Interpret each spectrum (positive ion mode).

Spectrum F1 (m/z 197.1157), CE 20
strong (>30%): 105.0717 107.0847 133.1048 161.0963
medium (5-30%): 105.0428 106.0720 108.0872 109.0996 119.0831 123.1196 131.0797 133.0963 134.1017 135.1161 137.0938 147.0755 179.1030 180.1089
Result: Ion formula C11H17O3+; adduct and structure open. This scan alone may not settle the call. Much of the strong signal is not assigned to this ion. tR 0.3 min.

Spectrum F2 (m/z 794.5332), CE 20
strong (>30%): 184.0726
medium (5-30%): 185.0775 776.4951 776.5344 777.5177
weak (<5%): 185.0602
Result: Likely the lipid PC 36:6;O (C44H76NO9P, [M+H]+). Estimated probability 0.89. tR 2.7 min.
Peak formulas, by exact mass: 184.0726 C5H15NO4P+; 776.4951 C44H73O9P+•

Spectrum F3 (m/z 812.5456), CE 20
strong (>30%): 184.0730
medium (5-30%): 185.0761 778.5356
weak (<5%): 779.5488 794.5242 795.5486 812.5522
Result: A weak lead: PC 36:5;O2, C44H78NO10P, [M+H]+. Estimated probability 0.70. tR 2.9 min.
Peak formulas, by exact mass: 184.0730 C5H15NO4P+; 812.5522 C44H79NO10P+ precursor

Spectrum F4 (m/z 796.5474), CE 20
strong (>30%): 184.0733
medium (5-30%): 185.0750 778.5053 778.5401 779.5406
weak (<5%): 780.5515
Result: Likely the lipid PC 36:5;O (C44H78NO9P, [M+H]+). Estimated probability 0.88. tR 3.0 min.
Peak formulas, by exact mass: 184.0733 C5H15NO4P+; 778.5401 C44H77NO8P+; 779.5406 C44H78NO8P+•

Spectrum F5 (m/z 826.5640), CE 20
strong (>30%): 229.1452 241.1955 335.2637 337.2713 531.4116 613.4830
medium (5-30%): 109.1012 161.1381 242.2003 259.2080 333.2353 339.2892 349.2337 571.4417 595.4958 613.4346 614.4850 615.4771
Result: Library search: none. No confident formula. Low-mass fragments fit 109.1012 C8H13+. tR 3.1 min.

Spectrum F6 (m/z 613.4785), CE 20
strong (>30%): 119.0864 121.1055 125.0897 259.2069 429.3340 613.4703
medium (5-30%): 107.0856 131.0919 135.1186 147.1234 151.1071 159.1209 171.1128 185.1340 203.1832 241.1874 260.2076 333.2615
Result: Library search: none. No confident formula. Low-mass fragments fit 151.1071 C5H15N2O3+, 147.1234 C5H15N4O+, 119.0864 C9H11+, 107.0856 C8H11+. tR 3.2 min.

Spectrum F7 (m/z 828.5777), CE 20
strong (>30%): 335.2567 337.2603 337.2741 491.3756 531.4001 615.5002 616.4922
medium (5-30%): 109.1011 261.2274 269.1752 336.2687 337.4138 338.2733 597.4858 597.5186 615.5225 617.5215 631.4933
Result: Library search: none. No confident formula. Low-mass fragments fit 109.1011 C8H13+. tR 3.3 min.

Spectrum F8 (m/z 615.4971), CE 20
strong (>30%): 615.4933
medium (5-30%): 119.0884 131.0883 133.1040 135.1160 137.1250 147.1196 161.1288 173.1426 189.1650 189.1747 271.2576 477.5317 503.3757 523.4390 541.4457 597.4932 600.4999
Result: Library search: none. No confident formula. tR 3.3 min.

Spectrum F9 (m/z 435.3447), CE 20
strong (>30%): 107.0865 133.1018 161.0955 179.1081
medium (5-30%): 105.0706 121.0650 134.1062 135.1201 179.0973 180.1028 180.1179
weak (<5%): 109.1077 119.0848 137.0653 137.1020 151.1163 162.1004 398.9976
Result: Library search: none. No confident formula. Low-mass fragments fit 133.1018 C10H13+, 107.0865 C8H11+, 105.0706 C8H9+. tR 3.3 min.

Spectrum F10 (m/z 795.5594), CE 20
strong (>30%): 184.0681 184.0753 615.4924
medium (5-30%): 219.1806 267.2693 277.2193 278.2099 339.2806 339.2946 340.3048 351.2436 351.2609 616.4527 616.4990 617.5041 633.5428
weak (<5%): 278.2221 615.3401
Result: Ion formula probably C44H80N2O8P+. This ion alone may not settle the call. tR 3.6 min.

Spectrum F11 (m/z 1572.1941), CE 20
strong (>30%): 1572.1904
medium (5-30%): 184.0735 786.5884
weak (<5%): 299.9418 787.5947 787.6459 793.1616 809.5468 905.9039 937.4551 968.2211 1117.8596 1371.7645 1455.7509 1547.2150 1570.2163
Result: Ion formula C88H169N2O16P2+; adduct and structure open. This ion alone may not settle the call. tR 4.5 min.

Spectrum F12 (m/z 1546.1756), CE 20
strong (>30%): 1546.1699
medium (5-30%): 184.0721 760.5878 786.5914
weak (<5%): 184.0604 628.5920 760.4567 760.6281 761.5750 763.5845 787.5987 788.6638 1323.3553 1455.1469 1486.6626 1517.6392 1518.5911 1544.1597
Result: Ion formula probably C84H168N2NaO16P2+. This ion alone may not settle the call. tR 4.5 min.

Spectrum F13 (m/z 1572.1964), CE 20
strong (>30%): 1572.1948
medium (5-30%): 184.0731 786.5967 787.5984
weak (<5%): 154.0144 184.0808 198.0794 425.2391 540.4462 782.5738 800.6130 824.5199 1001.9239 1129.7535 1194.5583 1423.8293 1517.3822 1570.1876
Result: Ion formula probably C88H169N2O16P2+. This ion alone may not settle the call. tR 4.6 min.

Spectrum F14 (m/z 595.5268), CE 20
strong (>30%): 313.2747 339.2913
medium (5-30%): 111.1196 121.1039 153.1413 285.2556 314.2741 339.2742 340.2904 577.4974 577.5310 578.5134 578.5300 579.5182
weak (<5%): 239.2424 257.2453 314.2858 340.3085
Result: C37H71O5+; most likely C37H70O5 as [M+H]+. No structure assigned. Likely class: Glycerolipids. Estimated probability 0.97. tR 4.7 min.
Peak formulas, by exact mass: 313.2747 C19H37O3+; 339.2913 C21H39O3+

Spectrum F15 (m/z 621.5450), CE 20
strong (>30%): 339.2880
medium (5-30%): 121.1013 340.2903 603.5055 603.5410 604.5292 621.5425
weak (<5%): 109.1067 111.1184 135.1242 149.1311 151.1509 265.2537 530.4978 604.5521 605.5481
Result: Ion formula probably C39H73O5+. tR 4.7 min.
Peak formulas, by exact mass: 121.1013 C9H13+; 265.2537 C18H33O+; 339.2880 C21H39O3+; 621.5425 C39H73O5+ precursor

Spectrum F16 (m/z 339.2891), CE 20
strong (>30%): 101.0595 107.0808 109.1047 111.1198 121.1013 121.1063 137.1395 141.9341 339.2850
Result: Ion formula probably C21H39O3+. Possibly formed in the source. Much of the strong signal is not assigned to this ion. tR 4.8 min.

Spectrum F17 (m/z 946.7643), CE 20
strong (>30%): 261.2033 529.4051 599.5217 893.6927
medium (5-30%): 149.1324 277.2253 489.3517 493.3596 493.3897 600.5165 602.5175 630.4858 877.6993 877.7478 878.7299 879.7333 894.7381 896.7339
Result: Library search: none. No confident formula. Low-mass fragments fit 149.1324 C11H17+. tR 5.2 min.

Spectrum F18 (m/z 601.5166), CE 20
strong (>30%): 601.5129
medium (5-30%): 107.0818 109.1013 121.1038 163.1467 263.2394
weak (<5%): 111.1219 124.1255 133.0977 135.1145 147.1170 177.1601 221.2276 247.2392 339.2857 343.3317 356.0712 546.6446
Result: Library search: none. No confident formula. Low-mass fragments fit 147.1170 C11H15+, 109.1013 C8H13+. tR 5.2 min.

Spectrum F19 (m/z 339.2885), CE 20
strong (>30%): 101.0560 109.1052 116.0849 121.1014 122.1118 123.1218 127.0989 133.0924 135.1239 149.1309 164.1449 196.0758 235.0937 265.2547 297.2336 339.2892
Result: Ion formula probably C21H39O3+. Much of the strong signal is not assigned to this ion. tR 5.5 min.

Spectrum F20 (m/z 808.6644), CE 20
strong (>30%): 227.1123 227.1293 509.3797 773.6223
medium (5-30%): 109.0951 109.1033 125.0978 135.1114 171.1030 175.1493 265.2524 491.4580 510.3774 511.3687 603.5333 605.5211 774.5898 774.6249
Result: Ion formula probably C48H90NO8+. This ion alone may not settle the call. tR 5.6 min.

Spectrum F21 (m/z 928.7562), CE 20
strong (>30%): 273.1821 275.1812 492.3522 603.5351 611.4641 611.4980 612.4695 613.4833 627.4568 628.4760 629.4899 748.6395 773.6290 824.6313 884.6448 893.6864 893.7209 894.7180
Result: Ion formula probably C57H102NO8+. The call may need more than this one scan. Estimated probability 0.71. tR 5.9 min.
Peak formulas, by exact mass: 275.1812 C21H23+; 492.3522 C25H50NO8+; 603.5351 C39H71O4+; 611.4641 C39H63O5+; 613.4833 C39H65O5+; 628.4760 C35H66NO8+; 748.6395 C50H84O4+•; 773.6290 C48H85O7+; 893.7209 C57H97O7+; 894.7180 C56H96NO7+

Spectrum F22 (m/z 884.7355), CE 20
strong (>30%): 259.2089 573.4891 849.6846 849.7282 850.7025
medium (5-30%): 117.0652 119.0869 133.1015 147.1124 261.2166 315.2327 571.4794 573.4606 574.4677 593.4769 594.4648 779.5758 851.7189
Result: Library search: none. No confident formula. Low-mass fragments fit 147.1124 C6H15N2O2+, 133.1015 C10H13+, 117.0652 C4H9N2O2+. tR 6.2 min.

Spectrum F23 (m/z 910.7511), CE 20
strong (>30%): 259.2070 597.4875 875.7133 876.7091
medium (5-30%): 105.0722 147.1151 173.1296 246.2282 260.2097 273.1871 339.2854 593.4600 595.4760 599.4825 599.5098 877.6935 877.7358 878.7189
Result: Ion formula probably C57H100NO7+. Likely class: Glycerolipids. Estimated probability 0.78. tR 6.2 min.
Peak formulas, by exact mass: 259.2070 C18H27O+; 593.4600 C39H61O4+; 595.4760 C39H63O4+; 597.4875 C39H65O4+; 875.7133 C57H95O6+; 876.7091 C56H94NO6+; 878.7189 C56H96NO6+

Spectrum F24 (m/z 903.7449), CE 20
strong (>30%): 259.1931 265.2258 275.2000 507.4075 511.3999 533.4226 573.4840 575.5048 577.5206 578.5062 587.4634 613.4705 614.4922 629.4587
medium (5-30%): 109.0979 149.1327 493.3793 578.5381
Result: Ion formula C55H100NO8+; adduct and structure open. Likely class: Glycerolipids. The selected precursor is its M+1 isotope peak. Estimated probability 0.95. tR 6.3 min.

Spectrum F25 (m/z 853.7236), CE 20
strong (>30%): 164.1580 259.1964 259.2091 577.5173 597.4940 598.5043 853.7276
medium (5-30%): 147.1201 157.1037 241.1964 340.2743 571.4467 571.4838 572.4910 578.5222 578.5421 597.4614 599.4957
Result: C55H97O6+; most likely C55H96O6 as [M+H]+. No structure assigned. Much of the strong signal is not assigned to this ion. tR 6.7 min.

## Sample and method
Listed for the study as a whole: Oryza sativa, blank sample, Lactuca sativa var. capitata, Allium cepa
Mass spectrometer: Waters Xevo G2 Q-Tof
Sample metadata: organism: Cucurbita maxima; tissue: fruit storage parenchyma(fruit flesh)
Data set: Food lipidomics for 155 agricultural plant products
